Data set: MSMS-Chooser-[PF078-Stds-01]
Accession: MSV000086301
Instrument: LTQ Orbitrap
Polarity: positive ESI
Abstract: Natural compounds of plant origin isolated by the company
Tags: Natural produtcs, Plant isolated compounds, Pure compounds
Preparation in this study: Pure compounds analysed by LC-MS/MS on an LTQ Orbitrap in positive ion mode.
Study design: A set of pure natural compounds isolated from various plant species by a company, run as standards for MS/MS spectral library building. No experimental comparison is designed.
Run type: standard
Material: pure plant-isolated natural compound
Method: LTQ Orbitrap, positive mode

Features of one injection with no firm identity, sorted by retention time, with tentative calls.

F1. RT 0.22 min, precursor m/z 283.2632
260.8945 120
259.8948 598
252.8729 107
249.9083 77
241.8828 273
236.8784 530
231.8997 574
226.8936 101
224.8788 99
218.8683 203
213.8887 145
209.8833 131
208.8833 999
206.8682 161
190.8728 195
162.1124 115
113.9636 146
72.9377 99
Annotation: Reads as inorganic or metal-containing ion. Estimated probability 0.80.

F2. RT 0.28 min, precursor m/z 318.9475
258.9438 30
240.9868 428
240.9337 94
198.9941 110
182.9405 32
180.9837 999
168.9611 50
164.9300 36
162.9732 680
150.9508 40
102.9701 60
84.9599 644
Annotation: Reads as inorganic or metal-containing ion. Estimated probability 0.80.

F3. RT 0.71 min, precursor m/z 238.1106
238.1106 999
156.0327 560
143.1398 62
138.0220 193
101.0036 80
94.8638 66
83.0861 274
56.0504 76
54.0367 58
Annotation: Likely 3-(cyclohexylamino)-2-hydroxy-1-propanesulfonic acid, O=S(=O)(O)CC(O)CNC1CCCCC1 (C9H19NO4S, [M+H]+). Estimated probability 0.76.
Annotated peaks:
238.1106 precursor
156.0327 C3H10NO4S+
138.0220 C3H8NO3S+
83.0861 C6H11+ from *C1CCCCC1
56.0504 C3H6N+
Candidates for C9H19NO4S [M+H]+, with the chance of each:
0.76 3-(cyclohexylamino)-2-hydroxy-1-propanesulfonic acid, O=S(=O)(O)CC(O)CNC1CCCCC1
0.24 other

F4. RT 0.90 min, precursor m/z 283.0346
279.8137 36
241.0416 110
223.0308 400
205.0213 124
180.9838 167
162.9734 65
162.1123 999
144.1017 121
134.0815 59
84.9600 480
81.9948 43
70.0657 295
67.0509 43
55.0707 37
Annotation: No annotation.

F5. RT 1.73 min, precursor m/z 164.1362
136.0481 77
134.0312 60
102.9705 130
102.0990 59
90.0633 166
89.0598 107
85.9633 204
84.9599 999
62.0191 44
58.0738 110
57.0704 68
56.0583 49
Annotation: Not annotated.

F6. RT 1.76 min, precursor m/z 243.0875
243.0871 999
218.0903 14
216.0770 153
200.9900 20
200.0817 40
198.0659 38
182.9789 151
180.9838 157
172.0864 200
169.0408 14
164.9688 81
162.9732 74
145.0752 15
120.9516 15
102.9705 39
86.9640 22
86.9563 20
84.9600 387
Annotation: Ion formula C12H11N4O2+; adduct and structure open.

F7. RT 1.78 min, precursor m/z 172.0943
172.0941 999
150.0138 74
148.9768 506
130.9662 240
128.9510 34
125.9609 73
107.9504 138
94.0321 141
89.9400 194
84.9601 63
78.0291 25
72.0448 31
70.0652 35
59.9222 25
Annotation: No annotation.

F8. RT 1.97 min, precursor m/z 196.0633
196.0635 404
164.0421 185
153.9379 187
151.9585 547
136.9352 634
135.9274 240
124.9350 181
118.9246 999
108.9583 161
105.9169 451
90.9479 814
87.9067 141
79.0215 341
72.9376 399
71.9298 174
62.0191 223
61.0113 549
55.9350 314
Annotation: Ion formula probably C6H14NO4S+. The call may need more than this one scan. Much of the strong signal is not assigned to this ion.

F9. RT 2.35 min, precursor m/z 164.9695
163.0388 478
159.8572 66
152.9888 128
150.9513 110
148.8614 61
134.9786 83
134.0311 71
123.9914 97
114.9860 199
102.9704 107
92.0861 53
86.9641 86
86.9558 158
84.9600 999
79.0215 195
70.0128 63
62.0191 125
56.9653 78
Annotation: Reads as inorganic or metal-containing ion. Estimated probability 0.80.

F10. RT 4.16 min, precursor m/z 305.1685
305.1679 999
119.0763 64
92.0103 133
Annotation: [M+Na]+ of C11H26N2O6; best candidate, uncertain: Bis-tris propane, OCC(CO)(CO)NCCCNC(CO)(CO)CO. Another ion of the same compound would help confirm this. Estimated probability 0.68.

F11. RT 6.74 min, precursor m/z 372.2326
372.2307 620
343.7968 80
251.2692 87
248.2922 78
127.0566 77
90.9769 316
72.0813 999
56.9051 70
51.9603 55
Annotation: [M+H]+ of C26H29NO; best candidate, uncertain: tamoxifen, CCC(=C(c1ccccc1)c1ccc(OCCN(C)C)cc1)c1ccccc1. Class: Stilbenes. Estimated probability 0.69.
Annotated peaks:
372.2307 precursor
72.0813 C4H10N+
Candidates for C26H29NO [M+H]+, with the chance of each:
0.69 tamoxifen, CCC(=C(c1ccccc1)c1ccc(OCCN(C)C)cc1)c1ccccc1
0.31 other

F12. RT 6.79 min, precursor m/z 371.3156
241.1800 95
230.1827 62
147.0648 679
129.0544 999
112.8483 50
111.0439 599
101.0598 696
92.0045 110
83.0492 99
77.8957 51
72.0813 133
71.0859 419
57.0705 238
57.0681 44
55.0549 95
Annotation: Likely Di(2-ethylhexyl) adipate, CCCCC(CC)COC(=O)CCCCC(=O)OCC(CC)CCCC (C22H42O4, [M+H]+). Estimated probability 0.87.
Annotated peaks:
241.1800 C14H25O3+ from *C(=O)CCCCC(=O)OCC(CC)CCCC
147.0648 C6H11O4+
129.0544 C6H9O3+
111.0439 C6H7O2+
101.0598 C5H9O2+
83.0492 C5H7O+
71.0859 C5H11+
57.0705 C4H9+ from *CCCC
55.0549 C4H7+
Candidates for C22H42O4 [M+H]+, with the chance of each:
0.87 Di(2-ethylhexyl) adipate, CCCCC(CC)COC(=O)CCCCC(=O)OCC(CC)CCCC
0.13 other

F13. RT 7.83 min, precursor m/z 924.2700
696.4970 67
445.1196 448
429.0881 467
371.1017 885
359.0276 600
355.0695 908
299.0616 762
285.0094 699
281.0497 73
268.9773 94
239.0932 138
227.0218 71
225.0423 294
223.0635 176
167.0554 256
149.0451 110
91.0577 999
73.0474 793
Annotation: Reads as siloxane background ion. Estimated probability 0.95.

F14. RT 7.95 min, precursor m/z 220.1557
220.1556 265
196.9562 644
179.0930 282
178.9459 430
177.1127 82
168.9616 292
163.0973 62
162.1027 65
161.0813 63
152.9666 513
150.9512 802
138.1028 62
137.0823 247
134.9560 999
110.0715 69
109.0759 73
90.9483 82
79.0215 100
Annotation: Not annotated.

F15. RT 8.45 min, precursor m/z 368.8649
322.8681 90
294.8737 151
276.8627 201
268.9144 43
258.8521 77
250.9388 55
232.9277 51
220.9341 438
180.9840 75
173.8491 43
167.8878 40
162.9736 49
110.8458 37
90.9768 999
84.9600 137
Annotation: Reads as inorganic or metal-containing ion. Estimated probability 0.80.

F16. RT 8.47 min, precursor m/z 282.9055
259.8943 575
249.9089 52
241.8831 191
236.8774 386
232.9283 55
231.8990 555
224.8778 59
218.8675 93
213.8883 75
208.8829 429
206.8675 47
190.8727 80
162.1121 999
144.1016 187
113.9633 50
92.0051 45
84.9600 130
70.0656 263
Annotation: Reads as inorganic or metal-containing ion. Estimated probability 0.80.

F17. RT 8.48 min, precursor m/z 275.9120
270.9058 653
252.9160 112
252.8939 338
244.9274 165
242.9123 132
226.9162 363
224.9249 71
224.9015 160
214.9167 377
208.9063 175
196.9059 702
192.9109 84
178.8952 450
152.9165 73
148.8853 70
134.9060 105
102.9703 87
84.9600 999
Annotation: Reads as inorganic or metal-containing ion. Estimated probability 0.80.

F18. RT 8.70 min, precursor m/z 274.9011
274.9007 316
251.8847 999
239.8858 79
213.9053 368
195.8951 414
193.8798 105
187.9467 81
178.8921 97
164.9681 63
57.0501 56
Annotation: Reads as inorganic or metal-containing ion. Estimated probability 0.80.

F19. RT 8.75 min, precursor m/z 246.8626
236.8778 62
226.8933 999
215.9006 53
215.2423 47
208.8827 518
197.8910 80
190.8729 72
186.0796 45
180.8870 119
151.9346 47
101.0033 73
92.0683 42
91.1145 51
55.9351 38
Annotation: Reads as inorganic or metal-containing ion. Estimated probability 0.80.

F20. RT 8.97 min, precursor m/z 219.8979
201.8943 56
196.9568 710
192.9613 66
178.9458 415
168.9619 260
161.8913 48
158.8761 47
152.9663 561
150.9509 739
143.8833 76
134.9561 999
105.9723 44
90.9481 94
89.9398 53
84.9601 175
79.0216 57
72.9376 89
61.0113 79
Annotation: Reads as inorganic or metal-containing ion. Estimated probability 0.80.
